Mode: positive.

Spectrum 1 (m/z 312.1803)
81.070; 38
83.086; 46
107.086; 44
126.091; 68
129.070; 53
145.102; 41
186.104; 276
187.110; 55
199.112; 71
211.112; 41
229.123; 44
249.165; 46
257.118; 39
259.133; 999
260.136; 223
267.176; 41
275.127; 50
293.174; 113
Tentative composition C16H26NO5+. This scan alone may not settle the call. tR 2.6 min.

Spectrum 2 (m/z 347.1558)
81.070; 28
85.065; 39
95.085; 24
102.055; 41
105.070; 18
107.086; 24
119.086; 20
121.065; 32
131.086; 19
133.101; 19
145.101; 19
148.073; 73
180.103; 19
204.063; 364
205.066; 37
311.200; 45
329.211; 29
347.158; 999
Fragments with one fitting formula: 119.086 C9H11+, 107.086 C8H11+, 102.055 C4H8NO2+, 95.085 C7H11+, 81.070 C6H9+. No confident formula. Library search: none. tR 2.6 min.

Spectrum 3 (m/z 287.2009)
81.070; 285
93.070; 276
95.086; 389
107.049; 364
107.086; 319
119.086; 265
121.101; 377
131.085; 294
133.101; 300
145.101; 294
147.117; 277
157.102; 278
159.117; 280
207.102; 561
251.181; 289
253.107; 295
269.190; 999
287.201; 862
Neutral losses: H2O to 269.190, 2 H2O to 251.181. Fragments with one fitting formula: 133.101 C10H13+, 131.085 C10H11+, 121.101 C9H13+, 107.086 C8H11+, 95.086 C7H11+. No confident formula. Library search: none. tR 2.5 min.

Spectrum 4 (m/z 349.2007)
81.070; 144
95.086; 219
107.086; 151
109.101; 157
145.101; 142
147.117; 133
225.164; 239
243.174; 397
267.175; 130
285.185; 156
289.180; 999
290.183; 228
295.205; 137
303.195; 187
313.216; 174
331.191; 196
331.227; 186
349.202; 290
Neutral losses: H2O to 331.191, CH2O2 to 303.195, C2H4O2 to 289.180, CH2O2 + H2O to 285.185. Main product ions: 289.180 C18H25O3+, 243.174 C17H23O+, 225.164 C17H21+. C20H29O5+; most likely C20H28O5 as [M+H]+. No structure assigned. tR 2.7 min.
Chance of each structure for C20H28O5 [M+H]+: 0.05 CC(=O)OC1CCC2(C)C(C1)CC1OC3OC(=O)C4(C)CCC2C1C34 | 0.05 Gibberellin A53, C=C1CC23CC1(O)CCC2C1(C)CCCC(C)(C(=O)O)C1C3C(=O)O | 0.90 none of these

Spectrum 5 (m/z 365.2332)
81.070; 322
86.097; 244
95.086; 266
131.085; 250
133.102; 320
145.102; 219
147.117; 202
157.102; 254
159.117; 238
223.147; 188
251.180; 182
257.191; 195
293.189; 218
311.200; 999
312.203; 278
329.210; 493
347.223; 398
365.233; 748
Neutral losses: H2O to 347.223, 2 H2O to 329.210, 3 H2O to 311.200. Fragments with one fitting formula: 157.102 C12H13+, 133.102 C10H13+, 131.085 C10H11+, 95.086 C7H11+, 81.070 C6H9+. No confident formula. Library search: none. tR 2.4 min.

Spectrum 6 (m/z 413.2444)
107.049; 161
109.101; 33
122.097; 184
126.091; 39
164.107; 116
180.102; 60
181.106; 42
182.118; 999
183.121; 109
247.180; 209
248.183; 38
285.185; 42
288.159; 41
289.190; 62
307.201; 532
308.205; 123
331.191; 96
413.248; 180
Tentative composition C24H33N2O4+. tR 2.6 min.

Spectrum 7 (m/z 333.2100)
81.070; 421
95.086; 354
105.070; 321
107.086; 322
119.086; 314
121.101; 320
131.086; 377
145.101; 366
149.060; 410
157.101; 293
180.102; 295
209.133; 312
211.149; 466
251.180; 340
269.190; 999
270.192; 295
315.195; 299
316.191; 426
Fragments with one fitting formula: 145.101 C11H13+, 131.086 C10H11+, 107.086 C8H11+, 95.086 C7H11+, 81.070 C6H9+. No confident formula. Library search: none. tR 2.5 min.

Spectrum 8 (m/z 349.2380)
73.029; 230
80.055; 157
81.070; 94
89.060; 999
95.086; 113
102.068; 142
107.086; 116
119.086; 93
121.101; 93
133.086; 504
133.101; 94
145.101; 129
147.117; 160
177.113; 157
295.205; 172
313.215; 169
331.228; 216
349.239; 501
Neutral losses: H2O to 331.228, 3 H2O to 295.205. Peaks explained: 331.228 C21H31O3+, 313.215 C21H29O2+, 295.205 C21H27O+, 73.029 C3H5O2+. [M+H]+ of C21H32O4; a weak lead is Alfadolone, CC12CC(=O)C3C(CCC4CC(O)CCC43C)C1CCC2C(=O)CO or something close to it. tR 2.6 min.
Chance of each structure for C21H32O4 [M+H]+: 0.30 Alfadolone, CC12CC(=O)C3C(CCC4CC(O)CCC43C)C1CCC2C(=O)CO | 0.08 CC(=O)C1CCC2C3CCC4CC(O)C(O)CC4(C)C3C(=O)CC12C | 0.08 CC(=O)C1(O)CCC2C3CCC4CC(O)CCC4(C)C3C(=O)CC21C | 0.05 CC(=O)C1CCC2(O)C1(C)CCC1C34CCC(O)CC3CCC12OC4 | 0.49 none of these

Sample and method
Organism or sample type: Rattus norvegicus
Acquired on: Q Exactive
Sample: material: feces
Dataset: ONR RatStudy
